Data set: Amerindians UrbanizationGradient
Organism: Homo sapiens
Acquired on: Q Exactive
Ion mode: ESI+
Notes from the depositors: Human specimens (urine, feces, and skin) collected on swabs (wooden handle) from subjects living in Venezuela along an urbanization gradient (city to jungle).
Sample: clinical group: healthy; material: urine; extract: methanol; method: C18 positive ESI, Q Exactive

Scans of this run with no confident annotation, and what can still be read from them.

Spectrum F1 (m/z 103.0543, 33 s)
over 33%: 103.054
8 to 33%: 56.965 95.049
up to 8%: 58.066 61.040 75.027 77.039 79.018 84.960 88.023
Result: Ion formula C8H7+; adduct and structure open. Another ion of the same compound would help confirm this.

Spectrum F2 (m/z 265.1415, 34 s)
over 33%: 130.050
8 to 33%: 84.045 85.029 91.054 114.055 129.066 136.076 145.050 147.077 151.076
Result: Ion formula probably C13H22NaO4+. Another ion of the same compound would help confirm this. Much of the strong signal is not assigned to this ion.

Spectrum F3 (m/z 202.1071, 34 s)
over 33%: 85.029 [C4H5O2+] 86.097 [C5H12N+] 100.076 [C5H10NO+] 126.055 [C6H8NO2+ (loss of C3H8O2)] 140.071 [C7H10NO2+ (loss of C2H6O2)] 144.066 [C6H10NO3+ (loss of C3H6O)] 174.092 186.092
8 to 33%: 72.081 [C4H10N+] 162.055
Result: Ion formula probably C9H16NO4+. A better scan would help confirm this. Estimated probability 0.83.

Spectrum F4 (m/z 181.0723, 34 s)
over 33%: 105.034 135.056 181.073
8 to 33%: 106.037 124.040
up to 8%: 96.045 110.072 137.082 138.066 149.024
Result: Ion formula C7H9N4O2+; adduct and structure open.

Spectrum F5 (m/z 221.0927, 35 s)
over 33%: 90.055 [C3H8NO2+] 158.060 [C10H8NO+ (loss of CH5NO2)] 175.087 [C10H11N2O+ (loss of CH2O2)]
8 to 33%: 130.065 [C9H8N+ (loss of C2H5NO3)] 157.076 [C10H9N2+ (loss of CH2O2 + H2O)] 184.097 202.108 221.093 [precursor]
up to 8%: 116.034 [C4H6NO3+] 132.045 [C8H6NO+ (loss of C3H7NO2)]
Result: Tentatively Oxindolylalanine, NC(CC1C(=O)Nc2ccccc21)C(=O)O (C11H12N2O3, [M+H]+). Estimated probability 0.56.
Chance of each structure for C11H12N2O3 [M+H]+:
Oxindolylalanine, NC(CC1C(=O)Nc2ccccc21)C(=O)O (56%)
2-(3-amino-2-oxo-3,4-dihydro-1H-quinolin-4-yl)acetic acid, NC1C(=O)Nc2ccccc2C1CC(=O)O (4%)
2-amino-3-(3-hydroxyindol-3-yl)propanoic acid, NC(CC1(O)C=Nc2ccccc21)C(=O)O (4%)
O=C(O)C1CC2(O)c3ccccc3NC2N1 (4%)
not listed (32%)

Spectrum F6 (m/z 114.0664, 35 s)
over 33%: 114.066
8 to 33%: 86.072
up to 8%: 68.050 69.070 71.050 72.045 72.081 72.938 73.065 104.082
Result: Ion formula C4H8N3O+; adduct and structure open. A better scan would help confirm this.

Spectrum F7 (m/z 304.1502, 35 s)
over 33%: 86.097 [C5H12N+] 129.055 [C6H9O3+] 132.102 [C6H14NO2+]
8 to 33%: 70.029 [C3H4NO+] 127.050 [C5H7N2O2+] 143.118 [C7H15N2O+] 145.061 [C5H9N2O3+] 173.056 [C6H9N2O4+] 189.124 [C8H17N2O3+] 240.135 [C11H18N3O3+ (loss of CH2O2 + H2O)]
Result: Ion C12H22N3O6+, likely [M+H]+ of C12H21N3O6; structure open. A better scan would help confirm this. Estimated probability 0.80.
Chance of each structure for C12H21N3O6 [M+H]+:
Asp-Gly-Leu, CC(C)CC(NC(=O)CNC(=O)C(N)CC(=O)O)C(=O)O (12%)
Asp-Gly-Ile, CCC(C)C(NC(=O)CNC(=O)C(N)CC(=O)O)C(=O)O (7%)
not listed (81%)

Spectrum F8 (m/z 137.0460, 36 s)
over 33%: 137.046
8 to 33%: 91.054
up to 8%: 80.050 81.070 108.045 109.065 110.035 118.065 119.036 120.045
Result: Ion C5H5N4O+, likely [M+H]+ of C5H4N4O; structure open.

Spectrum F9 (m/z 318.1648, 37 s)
over 33%: 86.097 [C5H12N+] 173.092 [C7H13N2O3+] 201.124 [C9H17N2O3+]
8 to 33%: 72.081 [C4H10N+] 102.055 [C4H8NO2+] 128.071 [C6H10NO2+] 141.066 [C6H9N2O2+] 142.087 [C7H12NO2+] 159.077 [C6H11N2O3+] 201.087 [C8H13N2O4+]
Result: Ion formula probably C13H24N3O6+. A better scan would help confirm this. Estimated probability 0.69.

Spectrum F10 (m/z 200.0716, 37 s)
over 33%: 128.107 [C7H14NO+ (loss of HNaOS)] 136.074 [C6H11NNaO+ (loss of CH4OS)] 200.072 [precursor]
8 to 33%: 125.024 125.060 129.111 140.071 154.086 182.081 182.117
Result: Ion C7H15NNaO2S+, likely [M+Na]+ of C7H15NO2S; structure open. Another ion of the same compound would help confirm this. Estimated probability 0.89.

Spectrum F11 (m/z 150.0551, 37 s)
over 33%: 132.045 [C8H6NO+ (loss of H2O)] 150.055 [precursor]
8 to 33%: 103.054 134.097
up to 8%: 79.055 [C6H7+ (loss of C2HNO2)] 95.049 [C6H7O+ (loss of C2HNO)] 105.034 [C7H5O+ (loss of CH3NO)] 107.049 [C7H7O+ (loss of HNCO)] 122.060 [C7H8NO+ (loss of CO)] 133.048
Result: Ion C8H8NO2+, likely [M+H]+ of C8H7NO2; structure open. Estimated probability 0.84.

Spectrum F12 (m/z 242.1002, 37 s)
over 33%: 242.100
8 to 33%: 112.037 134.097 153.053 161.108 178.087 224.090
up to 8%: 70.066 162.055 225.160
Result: Ion formula C9H17NNaO5+; adduct and structure open.

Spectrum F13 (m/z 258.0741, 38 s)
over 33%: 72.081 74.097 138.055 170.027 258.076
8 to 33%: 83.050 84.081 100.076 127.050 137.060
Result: Small ions: 127.050 C5H7N2O2+, 84.081 C5H10N+, 83.050 C5H7O+, 74.097 C4H12N+, 72.081 C4H10N+. Often a marker: 84.081 (lysine or pipecolate immonium); isomers are possible.

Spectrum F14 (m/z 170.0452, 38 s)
over 33%: 95.013 [C5H3O2+ (loss of C2H5NO2)] 124.040 [C6H6NO2+ (loss of CH2O2)]
8 to 33%: 94.029 [C5H4NO+ (loss of C2H4O3)] 109.076
up to 8%: 96.068 124.087 126.103 152.035
Result: Likely N-(2-furoyl)glycine, O=C(O)CNC(=O)c1ccco1 (C7H7NO4, [M+H]+). Class: Carboxylic acids and derivatives. Estimated probability 0.80.
Chance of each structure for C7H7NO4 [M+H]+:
N-(2-furoyl)glycine, O=C(O)CNC(=O)c1ccco1 (80%)
not listed (20%)

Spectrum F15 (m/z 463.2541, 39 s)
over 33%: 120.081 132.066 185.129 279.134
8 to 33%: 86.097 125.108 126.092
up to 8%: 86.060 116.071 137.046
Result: Small ions: 132.066 C5H10NO3+, 126.092 C7H12NO+, 125.108 C7H13N2+, 120.081 C8H10N+, 116.071 C5H10NO2+, 86.097 C5H12N+. Often a marker: 120.081 (phenylalanine immonium), 86.097 (leucine or isoleucine immonium); isomers are possible.
